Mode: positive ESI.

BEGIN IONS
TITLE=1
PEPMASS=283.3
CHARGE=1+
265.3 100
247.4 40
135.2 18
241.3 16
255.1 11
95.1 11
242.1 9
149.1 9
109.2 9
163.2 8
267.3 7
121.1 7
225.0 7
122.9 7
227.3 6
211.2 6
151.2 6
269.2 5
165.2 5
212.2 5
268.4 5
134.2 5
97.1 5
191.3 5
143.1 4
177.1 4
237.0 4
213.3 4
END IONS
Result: Ion formula probably C18H35O2+. This spectrum alone may not be enough to confirm it. Elutes at 5.1 min. CE 35.

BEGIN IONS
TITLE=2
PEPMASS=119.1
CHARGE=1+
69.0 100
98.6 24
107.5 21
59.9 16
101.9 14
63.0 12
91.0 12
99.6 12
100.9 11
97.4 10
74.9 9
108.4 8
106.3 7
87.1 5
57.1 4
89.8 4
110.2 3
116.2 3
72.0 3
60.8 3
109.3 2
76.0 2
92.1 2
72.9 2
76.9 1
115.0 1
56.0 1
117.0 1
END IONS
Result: Ion formula probably C6H15O2+. This spectrum alone may not be enough to confirm it. Elutes at 5.2 min. CE 35.

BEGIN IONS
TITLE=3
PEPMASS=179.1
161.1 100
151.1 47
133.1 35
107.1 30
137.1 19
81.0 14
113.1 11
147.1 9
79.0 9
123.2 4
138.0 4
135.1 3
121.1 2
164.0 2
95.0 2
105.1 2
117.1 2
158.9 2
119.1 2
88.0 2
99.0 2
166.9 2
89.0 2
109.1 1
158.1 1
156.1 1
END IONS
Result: Ion formula probably C10H11O3+. This spectrum alone may not be enough to confirm it. Elutes at 5.7 min. CE 35.

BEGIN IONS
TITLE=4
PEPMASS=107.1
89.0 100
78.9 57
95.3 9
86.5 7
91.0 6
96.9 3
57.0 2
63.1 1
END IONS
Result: Ion formula probably C4H11O3+. This spectrum alone may not be enough to confirm it. Elutes at 5.7 min. CE 35.

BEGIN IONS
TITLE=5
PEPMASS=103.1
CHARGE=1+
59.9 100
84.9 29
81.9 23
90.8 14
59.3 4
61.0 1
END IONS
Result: Ion formula probably C3H7N2O2+. This spectrum alone may not be enough to confirm it. Elutes at 6.1 min. CE 35.

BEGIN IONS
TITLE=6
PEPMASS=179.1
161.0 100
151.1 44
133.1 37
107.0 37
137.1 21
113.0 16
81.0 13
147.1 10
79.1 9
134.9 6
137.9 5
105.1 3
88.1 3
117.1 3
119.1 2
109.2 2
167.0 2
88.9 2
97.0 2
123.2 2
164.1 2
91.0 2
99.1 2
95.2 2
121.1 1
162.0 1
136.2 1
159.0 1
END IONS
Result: Ion formula probably C10H11O3+. This spectrum alone may not be enough to confirm it. Elutes at 6.1 min. CE 35.

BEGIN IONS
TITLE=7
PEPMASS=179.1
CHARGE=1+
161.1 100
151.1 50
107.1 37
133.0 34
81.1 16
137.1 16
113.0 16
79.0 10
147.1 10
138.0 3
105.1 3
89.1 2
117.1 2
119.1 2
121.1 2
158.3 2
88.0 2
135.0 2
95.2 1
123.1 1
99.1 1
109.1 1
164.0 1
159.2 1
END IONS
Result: Ion formula probably C10H11O3+. This spectrum alone may not be enough to confirm it. Elutes at 7.1 min. CE 35.

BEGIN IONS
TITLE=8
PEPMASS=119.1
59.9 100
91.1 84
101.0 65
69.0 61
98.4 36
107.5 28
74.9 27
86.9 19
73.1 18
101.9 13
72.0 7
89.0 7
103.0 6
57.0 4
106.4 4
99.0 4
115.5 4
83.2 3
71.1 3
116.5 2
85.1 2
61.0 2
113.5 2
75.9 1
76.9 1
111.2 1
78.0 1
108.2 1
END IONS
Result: Ion formula probably C6H15O2+. This spectrum alone may not be enough to confirm it. Elutes at 7.4 min. CE 35.

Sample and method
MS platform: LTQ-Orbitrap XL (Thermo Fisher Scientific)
Sample: blank injection
Dataset: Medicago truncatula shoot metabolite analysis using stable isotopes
